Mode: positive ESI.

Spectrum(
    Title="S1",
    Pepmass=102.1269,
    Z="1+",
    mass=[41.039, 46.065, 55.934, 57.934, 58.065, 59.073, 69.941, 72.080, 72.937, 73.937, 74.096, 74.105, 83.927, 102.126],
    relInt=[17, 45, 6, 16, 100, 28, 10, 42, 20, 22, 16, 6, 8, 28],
    assignment=["C3H5+", "C2H8N+", "", "", "C3H8N+", "", "", "C4H10N+", "", "", "C4H12N+", "", "", ""]
)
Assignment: Likely Triethylamine, CCN(CC)CC (C6H15N, [M+H]+). Class: Organonitrogen compounds.
Possible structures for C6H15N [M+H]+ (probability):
Triethylamine, CCN(CC)CC (0.78)
not listed (0.22)

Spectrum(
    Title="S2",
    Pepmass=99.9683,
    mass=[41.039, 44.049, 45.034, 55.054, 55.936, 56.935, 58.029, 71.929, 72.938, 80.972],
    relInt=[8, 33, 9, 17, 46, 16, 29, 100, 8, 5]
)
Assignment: No formula scored well. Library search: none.

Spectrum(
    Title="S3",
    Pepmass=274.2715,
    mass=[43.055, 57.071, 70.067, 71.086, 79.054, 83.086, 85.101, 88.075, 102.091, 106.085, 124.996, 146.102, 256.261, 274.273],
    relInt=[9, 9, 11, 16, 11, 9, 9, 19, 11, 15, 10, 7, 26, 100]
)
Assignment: Mass differences fit H2O to 256.261. By mass alone: 106.085 C4H12NO2+, 71.086 C5H11+, 57.071 C4H9+, 43.055 C3H7+. No formula scored well. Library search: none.

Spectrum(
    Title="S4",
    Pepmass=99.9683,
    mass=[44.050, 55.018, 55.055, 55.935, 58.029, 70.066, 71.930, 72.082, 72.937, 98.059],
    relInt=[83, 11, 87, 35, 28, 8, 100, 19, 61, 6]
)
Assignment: No formula scored well. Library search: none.

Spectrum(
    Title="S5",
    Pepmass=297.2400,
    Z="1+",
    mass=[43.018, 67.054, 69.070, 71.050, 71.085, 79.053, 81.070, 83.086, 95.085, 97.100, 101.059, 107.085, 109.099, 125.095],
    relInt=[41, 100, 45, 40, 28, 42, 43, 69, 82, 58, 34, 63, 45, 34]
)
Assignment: By mass alone: 107.085 C8H11+, 97.100 C7H13+, 83.086 C6H11+, 81.070 C6H9+, 71.085 C5H11+, 71.050 C4H7O+, 69.070 C5H9+, 67.054 C5H7+, 43.018 C2H3O+. No formula scored well. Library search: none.

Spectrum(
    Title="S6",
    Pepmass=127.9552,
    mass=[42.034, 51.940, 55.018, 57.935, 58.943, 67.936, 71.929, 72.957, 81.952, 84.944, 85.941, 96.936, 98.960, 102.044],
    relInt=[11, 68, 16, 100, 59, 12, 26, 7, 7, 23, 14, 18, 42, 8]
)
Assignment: Reads as inorganic or metal-containing ion.

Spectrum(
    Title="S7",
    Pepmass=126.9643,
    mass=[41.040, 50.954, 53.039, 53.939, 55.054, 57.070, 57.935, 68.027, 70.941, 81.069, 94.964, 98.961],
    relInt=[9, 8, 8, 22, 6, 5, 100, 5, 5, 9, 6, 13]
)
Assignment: Reads as inorganic or metal-containing ion.

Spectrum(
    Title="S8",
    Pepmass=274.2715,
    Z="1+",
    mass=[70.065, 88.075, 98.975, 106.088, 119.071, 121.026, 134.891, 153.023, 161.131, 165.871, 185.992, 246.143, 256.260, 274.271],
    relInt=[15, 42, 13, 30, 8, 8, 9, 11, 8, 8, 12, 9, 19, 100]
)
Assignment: Mass differences fit H2O to 256.260. By mass alone: 70.065 C4H8N+. Often a marker: 70.065 (proline immonium); isomers are possible. No formula scored well. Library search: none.

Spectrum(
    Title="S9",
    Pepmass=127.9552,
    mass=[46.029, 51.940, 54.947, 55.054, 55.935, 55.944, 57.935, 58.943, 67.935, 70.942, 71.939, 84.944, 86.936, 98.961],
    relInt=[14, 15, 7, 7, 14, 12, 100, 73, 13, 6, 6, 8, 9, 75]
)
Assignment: Reads as inorganic or metal-containing ion.

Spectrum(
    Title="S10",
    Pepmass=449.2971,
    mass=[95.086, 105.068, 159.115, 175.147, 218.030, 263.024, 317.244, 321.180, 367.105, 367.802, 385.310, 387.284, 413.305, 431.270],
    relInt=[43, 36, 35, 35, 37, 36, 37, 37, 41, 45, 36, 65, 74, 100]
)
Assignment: By mass alone: 95.086 C7H11+. No formula scored well. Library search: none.

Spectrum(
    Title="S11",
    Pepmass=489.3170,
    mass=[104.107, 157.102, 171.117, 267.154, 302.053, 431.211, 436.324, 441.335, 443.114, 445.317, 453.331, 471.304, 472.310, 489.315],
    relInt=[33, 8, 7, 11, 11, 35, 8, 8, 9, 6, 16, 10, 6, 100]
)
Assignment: Mass differences fit H2O to 471.304. By mass alone: 171.117 C13H15+, 104.107 C5H14NO+. Often a marker: 104.107 (choline); isomers are possible. No formula scored well. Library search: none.

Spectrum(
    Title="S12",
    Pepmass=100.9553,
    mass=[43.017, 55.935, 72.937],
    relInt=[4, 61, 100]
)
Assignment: Reads as inorganic or metal-containing ion.

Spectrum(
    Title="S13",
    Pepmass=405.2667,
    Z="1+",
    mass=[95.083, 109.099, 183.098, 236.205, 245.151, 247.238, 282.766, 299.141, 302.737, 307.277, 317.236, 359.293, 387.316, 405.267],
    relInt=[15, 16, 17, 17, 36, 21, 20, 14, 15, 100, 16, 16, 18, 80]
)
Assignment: No formula scored well. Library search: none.

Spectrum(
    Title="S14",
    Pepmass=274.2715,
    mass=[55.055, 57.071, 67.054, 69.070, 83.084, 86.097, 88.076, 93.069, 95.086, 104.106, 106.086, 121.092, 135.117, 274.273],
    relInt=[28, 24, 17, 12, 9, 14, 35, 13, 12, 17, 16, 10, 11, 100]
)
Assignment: By mass alone: 104.106 C5H14NO+, 69.070 C5H9+, 67.054 C5H7+, 57.071 C4H9+, 55.055 C4H7+. Often a marker: 104.106 (choline); isomers are possible. No formula scored well. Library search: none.

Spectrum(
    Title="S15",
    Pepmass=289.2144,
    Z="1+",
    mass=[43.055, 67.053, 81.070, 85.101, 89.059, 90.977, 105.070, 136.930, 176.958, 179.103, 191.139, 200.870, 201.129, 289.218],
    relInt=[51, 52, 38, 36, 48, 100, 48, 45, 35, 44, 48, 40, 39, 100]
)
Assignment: Best ion formula, uncertain: C19H29O2+. The call may need more than this one scan. Some main peaks are unassigned, so the spectrum may be mixed.

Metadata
Organism or sample type: Homo sapiens
Acquired on: 6545 Q-TOF LC/MS
Title: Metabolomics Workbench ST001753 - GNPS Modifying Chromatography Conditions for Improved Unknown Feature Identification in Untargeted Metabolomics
